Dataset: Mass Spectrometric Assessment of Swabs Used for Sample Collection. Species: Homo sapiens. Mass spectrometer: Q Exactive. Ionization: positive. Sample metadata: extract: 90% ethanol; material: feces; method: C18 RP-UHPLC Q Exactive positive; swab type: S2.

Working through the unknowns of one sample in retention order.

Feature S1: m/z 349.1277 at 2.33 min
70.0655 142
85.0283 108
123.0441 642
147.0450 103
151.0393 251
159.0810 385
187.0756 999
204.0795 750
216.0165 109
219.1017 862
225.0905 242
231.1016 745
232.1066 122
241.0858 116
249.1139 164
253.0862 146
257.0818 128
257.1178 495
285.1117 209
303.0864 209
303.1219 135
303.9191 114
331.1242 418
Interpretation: Neutral losses: CH2O2 to 303.1219, C2H6O to 303.0864, CH2O2 + H2O to 285.1117, C6H10O5 to 187.0756. Low-mass fragments fit 123.0441 C7H7O2+, 85.0283 C4H5O2+, 70.0655 C4H8N+.

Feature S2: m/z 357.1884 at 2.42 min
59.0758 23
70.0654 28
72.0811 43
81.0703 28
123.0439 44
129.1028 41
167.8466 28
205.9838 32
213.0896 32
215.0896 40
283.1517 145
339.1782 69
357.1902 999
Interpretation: Neutral losses: H2O to 339.1782. Low-mass fragments fit 129.1028 C6H13N2O+, 81.0703 C6H9+, 72.0811 C4H10N+, 70.0654 C4H8N+. Often a marker: 70.0654 (proline immonium); isomers are possible.

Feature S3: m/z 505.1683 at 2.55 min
327.0844 20 C16H16NaO6+
373.1262 65 C18H22NaO7+
373.1764 5
490.1474 20 C22H27NaO11+•
505.1682 999 precursor
Interpretation: Tentative composition C23H30NaO11+.

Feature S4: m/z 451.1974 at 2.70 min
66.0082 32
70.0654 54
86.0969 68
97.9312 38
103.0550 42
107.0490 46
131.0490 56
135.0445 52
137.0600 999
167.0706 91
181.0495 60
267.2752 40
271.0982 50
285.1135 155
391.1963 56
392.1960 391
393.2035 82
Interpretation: Tentative formulas, best first: C24H27N4O5+ (score 0.52, explains 88%). The first would be C24H26N4O5 as [M+H]+. Assuming C24H27N4O5+: main product ions: 392.1960 C23H26N3O3+, 271.0982 C17H11N4+, 181.0495 C9H9O4+, 167.0706 C9H11O3+, 137.0600 C8H9O2+, 135.0445 C8H7O2+, 131.0490 C9H7O+, 107.0490 C7H7O+, 103.0550 C8H7+, 86.0969 C5H12N+, 70.0654 C4H8N+.

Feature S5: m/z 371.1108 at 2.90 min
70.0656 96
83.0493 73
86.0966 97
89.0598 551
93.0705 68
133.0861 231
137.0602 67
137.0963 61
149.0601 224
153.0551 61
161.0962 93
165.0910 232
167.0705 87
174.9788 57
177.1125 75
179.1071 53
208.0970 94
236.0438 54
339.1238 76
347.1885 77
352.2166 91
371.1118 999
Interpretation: Low-mass fragments fit 153.0551 C8H9O3+, 137.0963 C9H13O+, 133.0861 C6H13O3+, 93.0705 C7H9+, 89.0598 C4H9O2+, 86.0966 C5H12N+, 83.0493 C5H7O+, 70.0656 C4H8N+. Often a marker: 133.0861 (polyethylene glycol unit), 89.0598 (polyethylene glycol unit), 86.0966 (leucine or isoleucine immonium); isomers are possible.

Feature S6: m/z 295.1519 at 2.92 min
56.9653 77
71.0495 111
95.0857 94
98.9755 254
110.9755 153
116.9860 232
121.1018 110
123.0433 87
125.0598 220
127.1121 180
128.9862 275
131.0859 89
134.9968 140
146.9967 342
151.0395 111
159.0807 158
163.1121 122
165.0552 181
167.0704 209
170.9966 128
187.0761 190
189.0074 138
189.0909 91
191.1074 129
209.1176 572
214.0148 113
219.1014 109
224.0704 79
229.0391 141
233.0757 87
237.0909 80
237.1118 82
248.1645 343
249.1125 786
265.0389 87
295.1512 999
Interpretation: Tentative composition C14H24NaO5+. This spectrum alone may not be enough to confirm it.

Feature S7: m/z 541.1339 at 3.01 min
63.8939 35
64.0487 25
89.0601 58 C4H9O2+
111.0436 32
117.0203 29
123.0441 42 C7H7O2+
175.0884 27
257.0451 999 C14H9O5+
258.0515 37
274.3103 30
287.0566 55 C15H11O6+
409.0928 990 C22H17O8+
410.0927 121
Interpretation: Likely formula C27H24O12 ([M+H]+, ion C27H25O12+).

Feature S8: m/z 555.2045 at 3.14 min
57.0339 146 C3H5O+
70.0654 44
72.0807 34
73.0288 129 C3H5O2+
84.0563 40
86.0964 38
107.0499 40 C7H7O+
116.9863 44
125.0604 34
144.8730 40
153.0547 51 C8H9O3+
161.0602 51 C10H9O2+
163.0758 72 C10H11O2+
167.0707 754 C9H11O3+
168.0783 999 C9H12O3+•
169.0820 88
181.0874 37
187.0763 51 C12H11O2+
193.0863 80 C11H13O3+
219.0180 74
237.0276 130
237.7874 37
249.1126 496 C14H17O4+
250.1168 72
327.0772 50
344.8680 41
555.2053 663 precursor
Interpretation: Likely formula C26H34O13 ([M+H]+, ion C26H35O13+). Another ion of the same compound would help confirm this.

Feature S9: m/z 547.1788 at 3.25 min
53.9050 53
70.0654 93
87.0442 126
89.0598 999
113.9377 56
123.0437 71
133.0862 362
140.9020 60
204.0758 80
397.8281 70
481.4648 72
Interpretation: Low-mass fragments fit 133.0862 C6H13O3+, 89.0598 C4H9O2+, 87.0442 C4H7O2+, 70.0654 C4H8N+. Often a marker: 133.0862 (polyethylene glycol unit), 89.0598 (polyethylene glycol unit); isomers are possible.

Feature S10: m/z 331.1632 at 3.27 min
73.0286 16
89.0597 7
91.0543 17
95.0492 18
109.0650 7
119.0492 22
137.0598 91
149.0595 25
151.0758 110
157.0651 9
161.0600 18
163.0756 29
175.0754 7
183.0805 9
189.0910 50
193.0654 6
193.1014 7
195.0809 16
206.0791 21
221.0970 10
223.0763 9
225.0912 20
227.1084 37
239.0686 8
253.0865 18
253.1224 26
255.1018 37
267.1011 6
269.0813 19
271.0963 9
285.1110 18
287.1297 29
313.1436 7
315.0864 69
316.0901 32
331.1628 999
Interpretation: Low-mass fragments fit 109.0650 C7H9O+, 95.0492 C6H7O+, 91.0543 C7H7+, 89.0597 C4H9O2+, 73.0286 C3H5O2+. Often a marker: 91.0543 (benzyl or tropylium); isomers are possible.

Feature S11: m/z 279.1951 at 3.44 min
69.0703 135 C5H9+
81.0702 235 C6H9+
93.0701 205 C7H9+
95.0857 182 C7H11+
103.0544 158 C8H7+
105.0701 132 C8H9+
107.0493 406 C7H7O+
107.0857 216 C8H11+
109.1017 142 C8H13+
117.0701 189 C9H9+
119.0857 179 C9H11+
121.1015 173 C9H13+
125.0599 286 C7H9O2+
131.0493 748 C9H7O+
131.0858 131 C10H11+
132.0574 539 C9H8O+•
133.0654 157 C9H9O+
133.1013 362 C10H13+
135.0807 225 C9H11O+
135.1172 161 C10H15+
147.1173 174 C11H15+
157.1016 184
173.1328 139 C13H17+
175.1121 399 C12H15O+
193.1227 305 C12H17O2+
197.0603 151
199.0758 351
211.0757 664
223.0758 674
225.0914 512
237.0914 999
238.0971 161
251.1070 308
261.1278 317
261.1852 328 C17H25O2+
279.1965 262 precursor
Interpretation: Tentative composition C17H27O3+.

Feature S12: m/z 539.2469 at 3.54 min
73.0287 18 C3H5O2+
87.0441 93 C4H7O2+
89.0599 426 C4H9O2+
107.0700 21 C4H11O3+
120.0468 17
133.0863 153 C6H13O3+
137.0601 23 C8H9O2+
167.0706 31 C9H11O3+
177.1124 21 C8H17O4+
181.0498 22 C9H9O4+
217.0894 16
287.0738 18
391.1827 19
395.2045 30
467.4355 21
477.2468 292 C19H42O11P+
479.2253 34 C18H40O12P+
490.5893 20
539.2466 999 precursor
Interpretation: Tentative composition C20H44O14P+. This spectrum alone may not be enough to confirm it.
Structure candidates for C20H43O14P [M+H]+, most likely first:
O=P(O)(O)OCCOCCOCCOCCOCCOCCOCCOCCOCCOCCO (in silico) 5%
O=P(O)(OCCOCCOCCOCCOCCO)OCCOCCOCCOCCOCCO (in silico) 5%
something else 90%

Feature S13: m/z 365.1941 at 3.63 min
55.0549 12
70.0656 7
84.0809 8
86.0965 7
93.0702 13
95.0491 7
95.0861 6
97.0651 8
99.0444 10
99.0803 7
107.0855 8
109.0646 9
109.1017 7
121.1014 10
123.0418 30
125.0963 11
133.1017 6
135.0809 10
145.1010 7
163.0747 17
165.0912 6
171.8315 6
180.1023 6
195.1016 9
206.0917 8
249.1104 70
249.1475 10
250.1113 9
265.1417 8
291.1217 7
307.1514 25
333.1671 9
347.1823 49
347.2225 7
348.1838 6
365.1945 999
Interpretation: Low-mass fragments fit 145.1010 C11H13+, 135.0809 C9H11O+, 133.1017 C10H13+, 125.0963 C8H13O+, 121.1014 C9H13+, 109.1017 C8H13+, 107.0855 C8H11+, 99.0444 C5H7O2+, 97.0651 C6H9O+, 95.0861 C7H11+, 93.0702 C7H9+, 86.0965 C5H12N+, 84.0809 C5H10N+, 70.0656 C4H8N+, 55.0549 C4H7+.

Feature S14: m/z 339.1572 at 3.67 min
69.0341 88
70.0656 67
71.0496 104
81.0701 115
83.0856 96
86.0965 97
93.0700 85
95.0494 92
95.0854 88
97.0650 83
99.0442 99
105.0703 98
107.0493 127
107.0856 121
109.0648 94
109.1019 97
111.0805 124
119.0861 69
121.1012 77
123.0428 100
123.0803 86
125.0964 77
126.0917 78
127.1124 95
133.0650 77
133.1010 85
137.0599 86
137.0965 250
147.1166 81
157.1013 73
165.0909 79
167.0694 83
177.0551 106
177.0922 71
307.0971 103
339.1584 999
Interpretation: Low-mass fragments fit 157.1013 C12H13+, 147.1166 C11H15+, 137.0965 C9H13O+, 133.1010 C10H13+, 127.1124 C8H15O+, 126.0917 C7H12NO+, 125.0964 C8H13O+, 121.1012 C9H13+, 119.0861 C9H11+, 111.0805 C7H11O+, 109.1019 C8H13+, 107.0856 C8H11+, 107.0493 C7H7O+, 105.0703 C8H9+, 99.0442 C5H7O2+, 97.0650 C6H9O+, 95.0854 C7H11+, 95.0494 C6H7O+, 93.0700 C7H9+, 86.0965 C5H12N+, 83.0856 C6H11+, 81.0701 C6H9+, 71.0496 C4H7O+, 70.0656 C4H8N+, 69.0341 C4H5O+. Often a marker: 86.0965 (leucine or isoleucine immonium), 70.0656 (proline immonium); isomers are possible.

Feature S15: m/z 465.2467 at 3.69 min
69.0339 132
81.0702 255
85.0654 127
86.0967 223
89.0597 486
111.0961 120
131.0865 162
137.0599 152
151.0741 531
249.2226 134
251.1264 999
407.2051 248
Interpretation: Low-mass fragments fit 89.0597 C4H9O2+, 86.0967 C5H12N+, 85.0654 C5H9O+, 81.0702 C6H9+, 69.0339 C4H5O+. Often a marker: 89.0597 (polyethylene glycol unit), 86.0967 (leucine or isoleucine immonium); isomers are possible.
